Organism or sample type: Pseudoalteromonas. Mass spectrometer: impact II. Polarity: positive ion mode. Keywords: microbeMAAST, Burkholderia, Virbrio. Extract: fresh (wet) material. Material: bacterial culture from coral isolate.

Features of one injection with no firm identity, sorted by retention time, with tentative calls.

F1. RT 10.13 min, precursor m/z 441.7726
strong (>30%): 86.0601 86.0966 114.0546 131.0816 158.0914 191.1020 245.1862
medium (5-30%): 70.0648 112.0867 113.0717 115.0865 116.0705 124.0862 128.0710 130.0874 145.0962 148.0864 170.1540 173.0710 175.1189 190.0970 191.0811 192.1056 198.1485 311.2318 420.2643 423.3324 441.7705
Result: Low-mass fragments fit 170.1540 C10H20NO+, 148.0864 C8H10N3+, 131.0816 C5H11N2O2+, 128.0710 C6H10NO2+, 116.0705 C5H10NO2+, 115.0865 C5H11N2O+, 114.0546 C5H8NO2+, 112.0867 C5H10N3+, 86.0966 C5H12N+, 86.0601 C4H8NO+, 70.0648 C4H8N+.

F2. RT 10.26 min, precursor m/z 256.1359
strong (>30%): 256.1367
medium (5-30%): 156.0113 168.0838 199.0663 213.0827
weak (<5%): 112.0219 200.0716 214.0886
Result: Ion C13H22NO2S+, likely [M+H]+ of C13H21NO2S; structure open.
Possible structures for C13H21NO2S [M+H]+ (probability): 18% 5-(dibutylamino)thiophene-2-carboxylic acid, CCCCN(CCCC)c1ccc(C(=O)O)s1; 13% 4-(dibutylamino)thiophene-2-carboxylic acid, CCCCN(CCCC)c1csc(C(=O)O)c1; 69% not listed
Peak formulas, by exact mass: 112.0219 = C5H6NS+ (C8H16O2 lost); 156.0113 = C6H6NO2S+ (C7H16 lost); 168.0838 = C9H14NS+ (C4H8O2 lost); 199.0663 = C9H13NO2S+•; 213.0827 = C10H15NO2S+•; 256.1367 = C13H22NO2S+ precursor

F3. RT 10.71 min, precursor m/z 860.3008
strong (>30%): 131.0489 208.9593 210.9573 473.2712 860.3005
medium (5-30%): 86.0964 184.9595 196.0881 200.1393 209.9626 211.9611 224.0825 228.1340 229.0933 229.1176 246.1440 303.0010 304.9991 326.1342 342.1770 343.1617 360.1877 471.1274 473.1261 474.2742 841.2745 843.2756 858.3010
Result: Tentative composition C39H53BrN7O10+. What was isolated is the M+2 isotope of that ion.

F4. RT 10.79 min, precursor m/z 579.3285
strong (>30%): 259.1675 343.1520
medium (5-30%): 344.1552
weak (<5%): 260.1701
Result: Tentative composition C33H48NaO7+.
Peak formulas, by exact mass: 259.1675 = C15H24NaO2+; 343.1520 = C18H24NaO5+

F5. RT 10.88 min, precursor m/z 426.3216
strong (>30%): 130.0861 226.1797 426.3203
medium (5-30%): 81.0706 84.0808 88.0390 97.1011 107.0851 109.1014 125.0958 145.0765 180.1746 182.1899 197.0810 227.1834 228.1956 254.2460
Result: Ranked ion formulas (unconfirmed): C24H44NO5+, score 0.88. Assuming C24H44NO5+: main product ions: 228.1956 C13H26NO2+, 226.1797 C13H24NO2+, 197.0810 C10H13O4+, 182.1899 C12H24N+, 180.1746 C12H22N+, 125.0958 C8H13O+, 109.1014 C8H13+, 107.0851 C8H11+, 97.1011 C7H13+, 81.0706 C6H9+.

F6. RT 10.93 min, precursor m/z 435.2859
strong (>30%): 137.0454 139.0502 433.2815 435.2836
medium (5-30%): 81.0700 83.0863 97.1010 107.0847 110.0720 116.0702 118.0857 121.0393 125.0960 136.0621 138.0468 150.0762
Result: Low-mass fragments fit 150.0762 C5H12NO4+, 139.0502 C6H7N2O2+, 136.0621 C5H6N5+, 125.0960 C8H13O+, 118.0857 C5H12NO2+, 116.0702 C5H10NO2+, 97.1010 C7H13+, 81.0700 C6H9+.

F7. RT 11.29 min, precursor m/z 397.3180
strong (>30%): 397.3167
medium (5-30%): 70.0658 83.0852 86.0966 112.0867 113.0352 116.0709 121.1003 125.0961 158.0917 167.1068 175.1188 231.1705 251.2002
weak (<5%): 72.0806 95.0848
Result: Ion C21H41N4O3+, likely [M+H]+ of C21H40N4O3; structure open.
Peak formulas, by exact mass: 70.0658 = C4H8N+; 72.0806 = C4H10N+; 83.0852 = C6H11+; 86.0966 = C5H12N+; 95.0848 = C7H11+; 112.0867 = C5H10N3+; 113.0352 = C4H5N2O2+; 116.0709 = C5H10NO2+; 121.1003 = C9H13+; 125.0961 = C8H13O+; 158.0917 = C6H12N3O2+; 167.1068 = C10H15O2+; 175.1188 = C6H15N4O2+; 231.1705 = C11H23N2O3+ (C10H18N2 lost); 251.2002 = C16H27O2+ (C5H14N4O lost); 397.3167 = C21H41N4O3+ precursor

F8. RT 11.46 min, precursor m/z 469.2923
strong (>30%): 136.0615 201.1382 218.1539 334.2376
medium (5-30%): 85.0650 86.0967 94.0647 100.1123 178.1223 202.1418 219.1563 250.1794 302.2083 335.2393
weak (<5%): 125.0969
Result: Low-mass fragments fit 136.0615 C5H6N5+, 100.1123 C6H14N+, 94.0647 C6H8N+, 86.0967 C5H12N+, 85.0650 C5H9O+.

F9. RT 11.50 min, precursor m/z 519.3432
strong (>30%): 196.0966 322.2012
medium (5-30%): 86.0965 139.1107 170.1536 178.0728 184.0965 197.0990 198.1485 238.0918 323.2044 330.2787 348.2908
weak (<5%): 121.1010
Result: Tentative composition C29H47N2O6+.
Peak formulas, by exact mass: 86.0965 = C5H12N+; 121.1010 = C9H13+; 170.1536 = C10H20NO+; 184.0965 = C9H14NO3+; 196.0966 = C10H14NO3+; 198.1485 = C11H20NO2+; 322.2012 = C18H28NO4+ (C11H19NO2 lost); 330.2787 = C22H36NO+ (C7H11NO5 lost); 348.2908 = C22H38NO2+ (C7H9NO4 lost)

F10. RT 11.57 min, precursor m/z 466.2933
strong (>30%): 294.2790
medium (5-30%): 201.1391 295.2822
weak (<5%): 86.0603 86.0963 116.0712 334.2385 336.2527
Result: Tentative composition C22H45NO7P+. Likely class: Glycerophospholipids.
Peak formulas, by exact mass: 294.2790 = C19H36NO+ (C3H9O6P lost)

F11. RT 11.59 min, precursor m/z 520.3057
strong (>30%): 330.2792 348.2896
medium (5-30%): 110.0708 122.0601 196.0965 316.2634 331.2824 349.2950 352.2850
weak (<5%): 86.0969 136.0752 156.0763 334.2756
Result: Low-mass fragments fit 122.0601 C7H8NO+, 110.0708 C5H8N3+.

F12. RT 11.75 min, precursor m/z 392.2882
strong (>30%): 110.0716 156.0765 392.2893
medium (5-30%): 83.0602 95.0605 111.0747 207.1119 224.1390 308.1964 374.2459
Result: Low-mass fragments fit 156.0765 C6H10N3O2+, 110.0716 C5H8N3+, 95.0605 C5H7N2+, 83.0602 C4H7N2+.

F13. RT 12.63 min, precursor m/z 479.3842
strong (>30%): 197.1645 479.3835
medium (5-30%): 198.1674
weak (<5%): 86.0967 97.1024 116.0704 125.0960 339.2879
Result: Ranked ion formulas (unconfirmed): C28H51N2O4+, score 0.84. Top candidate: [M+H]+ of C28H50N2O4.

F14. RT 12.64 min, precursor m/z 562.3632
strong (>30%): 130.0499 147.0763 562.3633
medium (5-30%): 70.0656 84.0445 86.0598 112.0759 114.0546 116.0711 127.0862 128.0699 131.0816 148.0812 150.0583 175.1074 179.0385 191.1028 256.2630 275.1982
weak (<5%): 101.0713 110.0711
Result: Low-mass fragments fit 147.0763 C5H11N2O3+, 131.0816 C5H11N2O2+, 130.0499 C5H8NO3+, 116.0711 C5H10NO2+, 114.0546 C5H8NO2+, 112.0759 C6H10NO+, 86.0598 C4H8NO+, 84.0445 C4H6NO+, 70.0656 C4H8N+.

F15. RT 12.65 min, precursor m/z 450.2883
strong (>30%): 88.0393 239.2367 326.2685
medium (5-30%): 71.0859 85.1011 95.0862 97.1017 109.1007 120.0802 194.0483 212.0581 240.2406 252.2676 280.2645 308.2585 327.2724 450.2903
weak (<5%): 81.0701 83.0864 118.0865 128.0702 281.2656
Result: Tentative composition C22H44NO6S+.
Peak formulas, by exact mass: 71.0859 = C5H11+; 83.0864 = C6H11+; 85.1011 = C6H13+; 88.0393 = C3H6NO2+; 95.0862 = C7H11+; 97.1017 = C7H13+; 109.1007 = C8H13+; 118.0865 = C5H12NO2+; 120.0802 = C8H10N+; 128.0702 = C6H10NO2+; 194.0483 = C6H12NO4S+; 212.0581 = C6H14NO5S+; 239.2367 = C16H31O+; 280.2645 = C18H34NO+ (C4H10O5S lost); 308.2585 = C19H34NO2+ (C3H10O4S lost); 326.2685 = C19H36NO3+ (C3H8O3S lost); 450.2903 = C22H44NO6S+ precursor

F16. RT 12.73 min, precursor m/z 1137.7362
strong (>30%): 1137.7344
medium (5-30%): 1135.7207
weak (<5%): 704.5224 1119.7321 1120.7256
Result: Tentative composition C56H98N12NaO11+.

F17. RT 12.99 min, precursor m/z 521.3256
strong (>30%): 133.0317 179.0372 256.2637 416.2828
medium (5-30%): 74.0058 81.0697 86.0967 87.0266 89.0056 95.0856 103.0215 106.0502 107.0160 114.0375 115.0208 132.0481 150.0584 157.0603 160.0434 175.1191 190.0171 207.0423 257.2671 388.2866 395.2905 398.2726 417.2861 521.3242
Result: Ion C25H49N2O7S+, likely [M+H]+ of C25H48N2O7S; structure open.
Possible structures for C25H48N2O7S [M+H]+ (probability): 48% CCCCCCCCCCCCCCCC(=O)NC(CSCC(O)CO)C(=O)NC(CO)C(=O)O; 7% CCCCCCCCCCCCCCCC(=O)OC(CO)CSCC(N)C(=O)NC(CO)C(=O)O; 6% CCCCCCCCCCCCCCCC(=O)OCC(O)CSCC(N)C(=O)NC(CO)C(=O)O; 39% not listed
Peak formulas, by exact mass: 74.0058 = C2H4NS+; 81.0697 = C6H9+; 86.0967 = C5H12N+; 87.0266 = C4H7S+; 89.0056 = C3H5OS+; 95.0856 = C7H11+; 103.0215 = C4H7OS+; 106.0502 = C3H8NO3+; 107.0160 = C3H7O2S+; 114.0375 = C5H8NS+; 115.0208 = C5H7OS+; 132.0481 = C5H10NOS+; 133.0317 = C5H9O2S+; 150.0584 = C5H12NO2S+; 157.0603 = C6H9N2O3+; 160.0434 = C6H10NO2S+; 179.0372 = C6H11O4S+; 190.0171 = C6H8NO4S+; 256.2637 = C16H34NO+; 388.2866 = C21H42NO3S+ (C4H7NO4 lost); 395.2905 = C22H39N2O4+ (C3H10O3S lost); 398.2726 = C22H40NO3S+ (C3H9NO4 lost); 416.2828 = C22H42NO4S+ (C3H7NO3 lost); 521.3242 = C25H49N2O7S+ precursor

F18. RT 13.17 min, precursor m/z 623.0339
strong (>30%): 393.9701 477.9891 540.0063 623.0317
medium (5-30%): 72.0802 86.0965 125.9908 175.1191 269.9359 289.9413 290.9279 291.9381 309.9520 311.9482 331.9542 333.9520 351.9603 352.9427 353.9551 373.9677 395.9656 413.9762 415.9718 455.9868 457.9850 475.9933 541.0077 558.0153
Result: Low-mass fragments fit 86.0965 C5H12N+, 72.0802 C4H10N+.

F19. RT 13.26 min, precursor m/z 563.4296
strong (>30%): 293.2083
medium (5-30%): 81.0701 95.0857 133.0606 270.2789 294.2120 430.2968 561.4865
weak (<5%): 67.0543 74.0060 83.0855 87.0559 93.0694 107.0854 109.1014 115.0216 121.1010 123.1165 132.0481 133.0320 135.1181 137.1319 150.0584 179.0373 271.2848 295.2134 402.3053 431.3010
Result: Low-mass fragments fit 95.0857 C7H11+, 81.0701 C6H9+.
